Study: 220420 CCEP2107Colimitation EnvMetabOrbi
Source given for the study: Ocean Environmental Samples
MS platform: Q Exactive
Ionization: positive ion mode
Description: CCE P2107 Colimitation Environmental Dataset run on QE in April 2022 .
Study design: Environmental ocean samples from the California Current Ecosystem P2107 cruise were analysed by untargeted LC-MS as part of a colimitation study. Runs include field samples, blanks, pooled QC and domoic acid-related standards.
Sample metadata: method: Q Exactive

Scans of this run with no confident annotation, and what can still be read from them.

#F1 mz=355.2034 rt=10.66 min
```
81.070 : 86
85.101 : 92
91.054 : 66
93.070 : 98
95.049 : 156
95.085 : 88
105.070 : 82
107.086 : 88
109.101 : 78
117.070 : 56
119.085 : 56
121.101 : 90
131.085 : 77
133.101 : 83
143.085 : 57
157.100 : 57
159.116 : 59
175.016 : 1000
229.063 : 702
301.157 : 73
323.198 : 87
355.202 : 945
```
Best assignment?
Likely formula C19H31O4P ([M+H]+, ion C19H32O4P+). (p = 0.88).
Annotated peaks: 355.202 = C19H32O4P+ (precursor); 301.157 = C15H26O4P+ (loss of C4H6); 229.063 = C10H14O4P+ (loss of C9H18); 175.016 = C6H8O4P+ (loss of C13H24); 159.116 = C12H15+ (loss of C7H17O4P); 157.100 = C12H13+ (loss of C7H19O4P); 143.085 = C11H11+; 131.085 = C10H11+; 121.101 = C9H13+; 119.085 = C9H11+; 117.070 = C9H9+; 109.101 = C8H13+; 107.086 = C8H11+; 105.070 = C8H9+; 95.085 = C7H11+; 95.049 = C6H7O+; 93.070 = C7H9+; 91.054 = C7H7+; 85.101 = C6H13+; 81.070 = C6H9+

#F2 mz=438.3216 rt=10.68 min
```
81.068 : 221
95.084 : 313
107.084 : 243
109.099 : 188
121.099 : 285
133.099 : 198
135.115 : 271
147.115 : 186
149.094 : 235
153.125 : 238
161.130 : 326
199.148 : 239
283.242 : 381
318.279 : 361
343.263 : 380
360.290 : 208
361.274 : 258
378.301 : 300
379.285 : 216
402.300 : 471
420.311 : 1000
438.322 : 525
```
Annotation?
Tentative composition C25H44NO5+. A better scan would help confirm this.

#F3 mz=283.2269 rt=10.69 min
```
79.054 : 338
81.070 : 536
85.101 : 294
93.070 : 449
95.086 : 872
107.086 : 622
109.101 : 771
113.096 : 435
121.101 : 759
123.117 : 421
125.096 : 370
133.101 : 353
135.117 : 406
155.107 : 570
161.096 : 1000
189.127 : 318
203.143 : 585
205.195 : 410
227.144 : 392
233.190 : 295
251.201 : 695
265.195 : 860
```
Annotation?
Tentative composition C17H31O3+. (p = 0.77).
Annotated peaks: 251.201 = C16H27O2+ (loss of CH4O); 233.190 = C16H25O+ (loss of CH6O2); 205.195 = C15H25+ (loss of C2H6O3); 203.143 = C14H19O+ (loss of C3H12O2); 155.107 = C9H15O2+ (loss of C8H16O); 135.117 = C10H15+ (loss of C7H16O3); 125.096 = C8H13O+ (loss of C9H18O2); 123.117 = C9H15+ (loss of C8H16O3); 121.101 = C9H13+ (loss of C8H18O3); 113.096 = C7H13O+ (loss of C10H18O2); 109.101 = C8H13+ (loss of C9H18O3); 107.086 = C8H11+ (loss of C9H20O3); 95.086 = C7H11+ (loss of C10H20O3); 93.070 = C7H9+ (loss of C10H22O3); 85.101 = C6H13+ (loss of C11H18O3); 81.070 = C6H9+; 79.054 = C6H7+

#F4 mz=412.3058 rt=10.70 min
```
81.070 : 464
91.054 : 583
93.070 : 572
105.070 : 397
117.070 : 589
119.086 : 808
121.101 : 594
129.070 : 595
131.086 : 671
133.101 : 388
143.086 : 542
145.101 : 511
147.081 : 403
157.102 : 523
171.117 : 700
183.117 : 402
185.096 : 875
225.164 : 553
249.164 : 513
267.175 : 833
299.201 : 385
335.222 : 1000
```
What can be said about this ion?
Likely formula C23H38O5 ([M+NH4]+, ion C23H42NO5+). A better scan would help confirm this. (p = 0.88).
Annotated peaks: 335.222 = C20H31O4+ (loss of C3H11NO); 299.201 = C20H27O2+ (loss of C3H15NO3); 225.164 = C17H21+ (loss of C6H21NO5); 185.096 = C13H13O+; 183.117 = C14H15+; 171.117 = C13H15+; 157.102 = C12H13+; 147.081 = C10H11O+; 143.086 = C11H11+; 131.086 = C10H11+; 129.070 = C10H9+; 121.101 = C9H13+; 119.086 = C9H11+; 117.070 = C9H9+; 105.070 = C8H9+; 93.070 = C7H9+; 91.054 = C7H7+; 81.070 = C6H9+

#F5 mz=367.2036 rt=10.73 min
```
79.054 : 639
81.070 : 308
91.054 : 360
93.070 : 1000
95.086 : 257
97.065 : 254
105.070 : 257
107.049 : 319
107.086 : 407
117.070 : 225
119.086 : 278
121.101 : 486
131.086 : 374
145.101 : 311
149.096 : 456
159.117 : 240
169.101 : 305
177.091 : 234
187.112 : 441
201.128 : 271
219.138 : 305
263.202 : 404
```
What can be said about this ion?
Small ions: 169.101 C13H13+, 159.117 C12H15+, 149.096 C10H13O+, 131.086 C10H11+, 121.101 C9H13+, 119.086 C9H11+, 117.070 C9H9+, 107.086 C8H11+, 107.049 C7H7O+, 105.070 C8H9+, 97.065 C6H9O+, 95.086 C7H11+, 93.070 C7H9+, 91.054 C7H7+, 81.070 C6H9+, 79.054 C6H7+. Possible markers: 91.054 (benzyl or tropylium). Candidate ion formulas, none certain: C20H32O4P+ (score 0.25, explains 95%).

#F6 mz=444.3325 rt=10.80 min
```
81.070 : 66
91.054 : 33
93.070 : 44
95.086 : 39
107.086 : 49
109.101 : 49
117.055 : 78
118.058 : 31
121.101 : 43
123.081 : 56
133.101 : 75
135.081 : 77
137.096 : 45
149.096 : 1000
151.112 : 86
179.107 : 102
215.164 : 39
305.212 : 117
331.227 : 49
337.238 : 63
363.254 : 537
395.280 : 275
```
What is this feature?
Likely formula C24H42O6 ([M+NH4]+, ion C24H46NO6+). (p = 0.84).
Annotated peaks: 395.280 = C23H39O5+ (loss of CH7NO); 363.254 = C22H35O4+ (loss of C2H11NO2); 331.227 = C21H31O3+ (loss of C3H15NO3); 179.107 = C11H15O2+; 151.112 = C10H15O+; 149.096 = C10H13O+; 137.096 = C9H13O+; 135.081 = C9H11O+; 123.081 = C8H11O+; 121.101 = C9H13+; 117.055 = C5H9O3+; 109.101 = C8H13+; 107.086 = C8H11+; 93.070 = C7H9+; 81.070 = C6H9+

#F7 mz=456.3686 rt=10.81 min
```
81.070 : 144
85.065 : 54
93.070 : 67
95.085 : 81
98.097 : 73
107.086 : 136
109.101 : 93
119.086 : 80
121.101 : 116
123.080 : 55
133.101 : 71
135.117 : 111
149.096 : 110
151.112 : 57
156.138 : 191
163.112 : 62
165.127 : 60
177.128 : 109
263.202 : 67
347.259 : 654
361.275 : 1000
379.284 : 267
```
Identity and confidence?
Candidate ion formulas, none certain: C26H50NO5+ (score 0.72, explains 86%). Under C26H50NO5+: assigned ions: 379.284 C23H39O4+, 361.275 C23H37O3+, 177.128 C12H17O+, 165.127 C11H17O+, 163.112 C11H15O+, 156.138 C9H18NO+, 151.112 C10H15O+, 149.096 C10H13O+, 135.117 C10H15+, 123.080 C8H11O+, 121.101 C9H13+, 119.086 C9H11+, 109.101 C8H13+, 107.086 C8H11+, 98.097 C6H12N+, 95.085 C7H11+, 93.070 C7H9+, 85.065 C5H9O+, 81.070 C6H9+.

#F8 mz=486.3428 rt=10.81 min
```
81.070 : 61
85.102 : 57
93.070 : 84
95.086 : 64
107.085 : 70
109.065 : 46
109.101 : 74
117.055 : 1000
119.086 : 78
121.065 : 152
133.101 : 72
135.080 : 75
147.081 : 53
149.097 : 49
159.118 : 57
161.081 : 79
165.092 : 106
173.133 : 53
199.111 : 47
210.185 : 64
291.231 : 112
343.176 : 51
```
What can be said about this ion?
Tentatively CCCCCCCCCc1ccc(OCCOCCOCCOCCOCC(=O)OC)cc1 or a related isomer (C26H44O7, [M+NH4]+). (p = 0.51).
Annotated peaks: 343.176 = C17H27O7+ (loss of C9H21N); 210.185 = C13H24NO+; 173.133 = C13H17+; 165.092 = C10H13O2+; 161.081 = C7H13O4+; 159.118 = C12H15+; 149.097 = C10H13O+; 147.081 = C10H11O+; 135.080 = C9H11O+; 121.065 = C8H9O+; 119.086 = C9H11+; 117.055 = C5H9O3+; 109.101 = C8H13+; 109.065 = C7H9O+; 107.085 = C8H11+; 95.086 = C7H11+; 93.070 = C7H9+; 85.102 = C6H13+; 81.070 = C6H9+

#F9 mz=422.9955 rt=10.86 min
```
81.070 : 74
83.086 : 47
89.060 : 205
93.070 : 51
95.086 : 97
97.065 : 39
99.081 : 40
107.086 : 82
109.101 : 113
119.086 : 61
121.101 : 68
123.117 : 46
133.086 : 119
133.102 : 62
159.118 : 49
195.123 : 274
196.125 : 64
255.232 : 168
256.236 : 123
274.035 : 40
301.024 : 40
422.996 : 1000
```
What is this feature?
Small ions: 123.117 C9H15+, 121.101 C9H13+, 119.086 C9H11+, 109.101 C8H13+, 107.086 C8H11+, 99.081 C6H11O+, 97.065 C6H9O+, 95.086 C7H11+, 93.070 C7H9+, 89.060 C4H9O2+, 83.086 C6H11+, 81.070 C6H9+. Possible markers: 89.060 (polyethylene glycol unit).

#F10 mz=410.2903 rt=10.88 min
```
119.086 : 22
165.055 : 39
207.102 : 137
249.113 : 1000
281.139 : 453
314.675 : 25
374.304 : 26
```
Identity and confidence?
Candidate ion formulas, none certain: C23H40NO5+ (score 0.40, explains 50%).

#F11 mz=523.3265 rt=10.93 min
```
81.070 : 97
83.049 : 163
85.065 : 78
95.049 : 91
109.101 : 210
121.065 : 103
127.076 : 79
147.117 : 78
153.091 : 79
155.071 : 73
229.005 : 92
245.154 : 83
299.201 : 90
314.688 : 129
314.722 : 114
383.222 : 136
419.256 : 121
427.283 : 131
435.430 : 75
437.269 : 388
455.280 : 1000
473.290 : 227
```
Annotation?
Tentative composition C29H47O8+. (p = 0.80).
Annotated peaks: 473.290 = C28H41O6+ (loss of CH6O2); 455.280 = C28H39O5+ (loss of CH8O3); 437.269 = C28H37O4+ (loss of CH10O4); 299.201 = C20H27O2+; 245.154 = C16H21O2+; 155.071 = C8H11O3+; 153.091 = C9H13O2+; 147.117 = C11H15+; 127.076 = C7H11O2+; 121.065 = C8H9O+; 109.101 = C8H13+; 95.049 = C6H7O+; 85.065 = C5H9O+; 83.049 = C5H7O+; 81.070 = C6H9+

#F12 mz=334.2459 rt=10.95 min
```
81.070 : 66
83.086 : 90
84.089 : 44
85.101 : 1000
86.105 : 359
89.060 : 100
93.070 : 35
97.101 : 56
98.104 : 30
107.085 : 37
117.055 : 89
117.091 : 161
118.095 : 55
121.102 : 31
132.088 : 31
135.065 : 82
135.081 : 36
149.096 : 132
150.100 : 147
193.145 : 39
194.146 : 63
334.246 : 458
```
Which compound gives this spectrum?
Tentative composition C21H33O3+. What was isolated is the M+1 isotope of that ion. (p = 0.79)

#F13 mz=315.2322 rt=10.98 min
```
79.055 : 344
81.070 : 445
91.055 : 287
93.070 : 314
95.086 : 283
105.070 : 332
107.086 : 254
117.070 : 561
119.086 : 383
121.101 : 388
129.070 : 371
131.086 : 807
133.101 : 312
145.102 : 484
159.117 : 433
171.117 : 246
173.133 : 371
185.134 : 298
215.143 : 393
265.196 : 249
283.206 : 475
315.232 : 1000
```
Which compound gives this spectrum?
Tentatively the lipid FA 20:5;O methyl ester (C21H32O3, [M+H-H2O]+). (p = 0.84).
Annotated peaks: 315.232 = C21H31O2+ (precursor); 283.206 = C20H27O+ (loss of CH4O); 265.196 = C20H25+ (loss of CH6O2); 215.143 = C15H19O+ (loss of C6H12O); 185.134 = C14H17+ (loss of C7H14O2); 173.133 = C13H17+ (loss of C8H14O2); 171.117 = C13H15+ (loss of C8H16O2); 159.117 = C12H15+ (loss of C9H16O2); 131.086 = C10H11+ (loss of C11H20O2); 129.070 = C10H9+ (loss of C11H22O2); 121.101 = C9H13+ (loss of C12H18O2); 119.086 = C9H11+ (loss of C12H20O2); 117.070 = C9H9+ (loss of C12H22O2); 107.086 = C8H11+; 105.070 = C8H9+; 95.086 = C7H11+; 93.070 = C7H9+; 91.055 = C7H7+; 81.070 = C6H9+; 79.055 = C6H7+

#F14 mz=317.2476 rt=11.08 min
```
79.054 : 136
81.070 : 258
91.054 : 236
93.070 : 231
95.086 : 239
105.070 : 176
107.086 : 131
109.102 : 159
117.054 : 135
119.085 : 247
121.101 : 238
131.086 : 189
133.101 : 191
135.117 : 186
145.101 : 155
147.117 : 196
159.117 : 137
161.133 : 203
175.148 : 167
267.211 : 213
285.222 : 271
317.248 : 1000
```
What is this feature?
Tentatively the lipid FA 20:5 methyl ester (C21H32O2, [M+H]+). (p = 0.57).
Annotated peaks: 317.248 = C21H33O2+ (precursor); 285.222 = C20H29O+ (loss of CH4O); 267.211 = C20H27+ (loss of CH6O2); 175.148 = C13H19+ (loss of C8H14O2); 161.133 = C12H17+ (loss of C9H16O2); 159.117 = C12H15+ (loss of C9H18O2); 147.117 = C11H15+ (loss of C10H18O2); 135.117 = C10H15+ (loss of C11H18O2); 131.086 = C10H11+ (loss of C11H22O2); 121.101 = C9H13+ (loss of C12H20O2); 119.085 = C9H11+ (loss of C12H22O2); 109.102 = C8H13+; 107.086 = C8H11+; 105.070 = C8H9+; 95.086 = C7H11+; 93.070 = C7H9+; 91.054 = C7H7+; 81.070 = C6H9+; 79.054 = C6H7+

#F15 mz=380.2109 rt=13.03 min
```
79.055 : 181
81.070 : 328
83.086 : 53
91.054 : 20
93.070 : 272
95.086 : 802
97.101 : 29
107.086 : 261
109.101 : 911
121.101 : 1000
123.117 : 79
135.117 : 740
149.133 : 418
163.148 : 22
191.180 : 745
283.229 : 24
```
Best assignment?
Small ions: 149.133 C11H17+, 135.117 C10H15+, 123.117 C9H15+, 121.101 C9H13+, 109.101 C8H13+, 107.086 C8H11+, 95.086 C7H11+, 93.070 C7H9+, 83.086 C6H11+, 81.070 C6H9+, 79.055 C6H7+. Candidate ion formulas, none certain: C17H34NO6S+ (score 0.48, explains 93%).

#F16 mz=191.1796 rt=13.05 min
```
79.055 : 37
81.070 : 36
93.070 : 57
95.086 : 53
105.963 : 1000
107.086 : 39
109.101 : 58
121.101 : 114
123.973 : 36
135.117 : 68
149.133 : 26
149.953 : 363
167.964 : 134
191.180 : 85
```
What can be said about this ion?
Tentative composition C14H23+. This spectrum alone may not be enough to confirm it. Some main peaks are unassigned, so the spectrum may be mixed.
